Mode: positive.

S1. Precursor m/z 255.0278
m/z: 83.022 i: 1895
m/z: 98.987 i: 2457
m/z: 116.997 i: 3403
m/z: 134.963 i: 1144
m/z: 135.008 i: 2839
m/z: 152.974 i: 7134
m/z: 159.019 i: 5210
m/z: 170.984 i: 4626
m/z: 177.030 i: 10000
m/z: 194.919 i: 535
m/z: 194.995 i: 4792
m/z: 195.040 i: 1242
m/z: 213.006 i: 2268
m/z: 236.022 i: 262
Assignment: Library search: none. Tentative formulas, best first: C9H8ClN4O3+, score 0.18. Retention time: 182 s.

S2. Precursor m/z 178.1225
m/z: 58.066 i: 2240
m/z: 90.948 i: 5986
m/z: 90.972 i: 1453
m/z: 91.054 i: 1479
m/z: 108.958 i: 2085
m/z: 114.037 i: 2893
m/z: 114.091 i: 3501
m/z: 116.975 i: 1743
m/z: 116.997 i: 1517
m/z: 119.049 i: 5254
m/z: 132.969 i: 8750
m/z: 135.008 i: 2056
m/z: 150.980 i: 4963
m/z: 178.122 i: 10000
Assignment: Best ion formula, uncertain: C11H16NO+. Some main peaks are unassigned, so the spectrum may be mixed. Retention time: 183 s.

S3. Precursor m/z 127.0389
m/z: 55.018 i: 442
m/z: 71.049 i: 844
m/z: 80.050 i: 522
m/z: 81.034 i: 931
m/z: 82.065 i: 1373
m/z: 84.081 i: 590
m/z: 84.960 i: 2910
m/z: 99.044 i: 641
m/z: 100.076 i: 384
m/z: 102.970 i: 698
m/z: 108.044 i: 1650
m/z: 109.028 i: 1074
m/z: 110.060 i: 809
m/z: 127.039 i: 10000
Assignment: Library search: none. No formula scored well. Neutral losses: H2O to 109.028, CO to 99.044, CH2O2 to 81.034. Fragments with one fitting formula: 109.028 C6H5O2+, 81.034 C5H5O+, 71.049 C4H7O+. Retention time: 184 s.

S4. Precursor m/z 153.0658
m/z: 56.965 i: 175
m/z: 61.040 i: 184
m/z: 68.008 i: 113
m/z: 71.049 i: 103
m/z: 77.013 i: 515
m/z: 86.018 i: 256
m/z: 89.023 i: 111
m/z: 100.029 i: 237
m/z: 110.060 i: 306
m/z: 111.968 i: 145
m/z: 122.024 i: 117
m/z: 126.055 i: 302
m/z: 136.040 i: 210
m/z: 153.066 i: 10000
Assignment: Likely N1-Methyl-2-pyridone-5-carboxamide, Cn1cc(C(N)=O)ccc1=O (C7H8N2O2, [M+H]+). (p = 0.86). Retention time: 184 s.
Candidates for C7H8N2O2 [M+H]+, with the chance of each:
  N1-Methyl-2-pyridone-5-carboxamide, Cn1cc(C(N)=O)ccc1=O, p=0.86
  something else, p=0.14

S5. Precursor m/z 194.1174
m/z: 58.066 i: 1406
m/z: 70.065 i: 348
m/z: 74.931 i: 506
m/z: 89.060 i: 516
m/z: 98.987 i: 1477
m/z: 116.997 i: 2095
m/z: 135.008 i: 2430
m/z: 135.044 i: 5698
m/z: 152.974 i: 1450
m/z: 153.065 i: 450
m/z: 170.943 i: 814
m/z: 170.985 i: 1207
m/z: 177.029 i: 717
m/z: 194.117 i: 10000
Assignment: Ion formula C11H16NO2+; adduct and structure open. Retention time: 185 s.

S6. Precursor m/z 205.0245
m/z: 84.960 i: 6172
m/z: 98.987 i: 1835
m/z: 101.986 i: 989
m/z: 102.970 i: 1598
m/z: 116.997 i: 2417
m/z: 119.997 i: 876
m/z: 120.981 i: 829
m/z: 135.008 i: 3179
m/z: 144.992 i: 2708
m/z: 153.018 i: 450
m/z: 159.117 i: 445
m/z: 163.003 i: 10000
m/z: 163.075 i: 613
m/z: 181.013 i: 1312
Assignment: Reads as calcium adduct ion (CaC3H9N4O4+). (p = 0.82). Retention time: 185 s.

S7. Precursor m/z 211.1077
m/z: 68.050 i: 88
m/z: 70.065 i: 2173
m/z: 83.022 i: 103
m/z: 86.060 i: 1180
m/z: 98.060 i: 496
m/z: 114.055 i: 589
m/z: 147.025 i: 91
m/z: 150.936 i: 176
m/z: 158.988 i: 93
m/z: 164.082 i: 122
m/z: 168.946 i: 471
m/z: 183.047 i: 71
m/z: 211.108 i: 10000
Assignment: [M+H]+ of C10H14N2O3; a weak lead is Cyclic-Pro-hyp, O=C1C2CC(O)CN2C(=O)C2CCCN12 or something close to it. Likely class: Carboxylic acids and derivatives. (p = 0.61). Retention time: 186 s.
Candidates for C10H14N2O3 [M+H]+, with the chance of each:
  Cyclic-Pro-hyp, O=C1C2CC(O)CN2C(=O)C2CCCN12, p=0.61
  something else, p=0.39

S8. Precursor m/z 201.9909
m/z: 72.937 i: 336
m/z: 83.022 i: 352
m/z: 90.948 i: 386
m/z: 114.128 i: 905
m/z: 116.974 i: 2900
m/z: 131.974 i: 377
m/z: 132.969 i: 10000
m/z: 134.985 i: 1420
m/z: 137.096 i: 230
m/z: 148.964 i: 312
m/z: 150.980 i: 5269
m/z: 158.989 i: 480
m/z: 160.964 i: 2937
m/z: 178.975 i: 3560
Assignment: Likely inorganic or metal-containing ion. (p = 0.80). Retention time: 186 s.

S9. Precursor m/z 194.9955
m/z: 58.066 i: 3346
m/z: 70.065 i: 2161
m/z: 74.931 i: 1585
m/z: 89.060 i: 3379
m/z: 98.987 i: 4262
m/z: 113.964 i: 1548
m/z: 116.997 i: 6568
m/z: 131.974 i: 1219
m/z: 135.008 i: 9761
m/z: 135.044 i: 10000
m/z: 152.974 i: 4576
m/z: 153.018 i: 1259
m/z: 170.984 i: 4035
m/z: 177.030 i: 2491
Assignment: Reads as calcium adduct ion (CaC2H8N4O2Cl+). (p = 0.63). Retention time: 187 s.

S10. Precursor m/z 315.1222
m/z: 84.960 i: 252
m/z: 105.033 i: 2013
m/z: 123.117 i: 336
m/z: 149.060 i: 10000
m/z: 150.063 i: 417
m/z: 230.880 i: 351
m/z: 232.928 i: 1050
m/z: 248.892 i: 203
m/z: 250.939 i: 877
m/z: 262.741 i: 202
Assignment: C18H19O5+; most likely C18H18O5 as [M+H]+. No structure assigned. Likely class: Furanoid lignans. A better scan would help confirm this. (p = 0.92). Retention time: 188 s.
Candidates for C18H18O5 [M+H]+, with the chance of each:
  4-Hydroxyenterolactone, O=C1OCC(Cc2cccc(O)c2)C1Cc1ccc(O)c(O)c1, p=0.20
  4'-Hydroxyenterolactone, O=C1OCC(Cc2ccc(O)c(O)c2)C1Cc1cccc(O)c1, p=0.18
  5-Hydroxyenterolactone, O=C1OCC(Cc2cccc(O)c2)C1Cc1cc(O)cc(O)c1, p=0.06
  2'-Hydroxyenterolactone, O=C1OCC(Cc2cccc(O)c2O)C1Cc1cccc(O)c1, p=0.04
  something else, p=0.52

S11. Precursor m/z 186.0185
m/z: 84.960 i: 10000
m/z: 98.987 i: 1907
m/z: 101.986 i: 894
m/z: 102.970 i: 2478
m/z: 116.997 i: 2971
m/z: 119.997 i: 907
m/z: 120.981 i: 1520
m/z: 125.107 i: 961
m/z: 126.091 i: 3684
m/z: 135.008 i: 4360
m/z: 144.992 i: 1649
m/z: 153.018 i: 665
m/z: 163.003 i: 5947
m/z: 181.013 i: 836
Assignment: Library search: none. No formula scored well. Retention time: 192 s.

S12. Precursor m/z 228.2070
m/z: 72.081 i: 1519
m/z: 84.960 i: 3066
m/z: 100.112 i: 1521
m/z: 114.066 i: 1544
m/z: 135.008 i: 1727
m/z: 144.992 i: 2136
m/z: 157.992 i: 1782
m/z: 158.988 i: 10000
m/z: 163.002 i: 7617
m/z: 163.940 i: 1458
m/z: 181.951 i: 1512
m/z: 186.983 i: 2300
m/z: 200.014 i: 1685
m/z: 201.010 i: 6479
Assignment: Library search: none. No formula scored well. Fragments with one fitting formula: 114.066 C4H8N3O+, 100.112 C6H14N+, 72.081 C4H10N+. Retention time: 193 s.

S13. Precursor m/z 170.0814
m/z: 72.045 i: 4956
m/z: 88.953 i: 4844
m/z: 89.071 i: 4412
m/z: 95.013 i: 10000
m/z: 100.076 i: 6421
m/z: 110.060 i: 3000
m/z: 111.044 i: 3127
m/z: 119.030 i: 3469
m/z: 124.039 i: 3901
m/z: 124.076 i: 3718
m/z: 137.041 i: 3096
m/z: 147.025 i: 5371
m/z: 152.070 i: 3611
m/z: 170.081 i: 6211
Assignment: C8H12NO3+; most likely C8H11NO3 as [M+H]+. No structure assigned. (p = 0.81). Retention time: 203 s.

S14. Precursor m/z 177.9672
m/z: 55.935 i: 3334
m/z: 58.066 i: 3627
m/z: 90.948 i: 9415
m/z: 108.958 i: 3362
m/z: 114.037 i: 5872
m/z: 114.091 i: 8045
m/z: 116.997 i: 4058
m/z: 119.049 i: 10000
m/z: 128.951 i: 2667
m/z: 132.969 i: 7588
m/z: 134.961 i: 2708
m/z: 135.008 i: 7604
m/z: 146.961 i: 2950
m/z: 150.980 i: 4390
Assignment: Likely inorganic or metal-containing ion. A better scan would help confirm this. (p = 0.78). Retention time: 205 s.

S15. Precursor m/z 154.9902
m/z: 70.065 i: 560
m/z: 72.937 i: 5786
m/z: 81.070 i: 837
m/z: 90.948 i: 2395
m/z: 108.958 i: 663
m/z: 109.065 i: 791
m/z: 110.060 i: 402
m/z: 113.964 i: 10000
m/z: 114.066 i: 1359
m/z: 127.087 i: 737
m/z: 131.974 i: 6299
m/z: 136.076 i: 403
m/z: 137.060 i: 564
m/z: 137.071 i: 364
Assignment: Likely inorganic or metal-containing ion. (p = 0.80). Retention time: 205 s.

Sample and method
Acquired on: Q Exactive
Study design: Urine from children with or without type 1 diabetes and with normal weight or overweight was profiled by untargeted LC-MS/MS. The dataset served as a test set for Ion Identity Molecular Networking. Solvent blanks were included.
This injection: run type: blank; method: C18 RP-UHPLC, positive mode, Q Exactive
Project: IIN - Seed Urine Data
Accession: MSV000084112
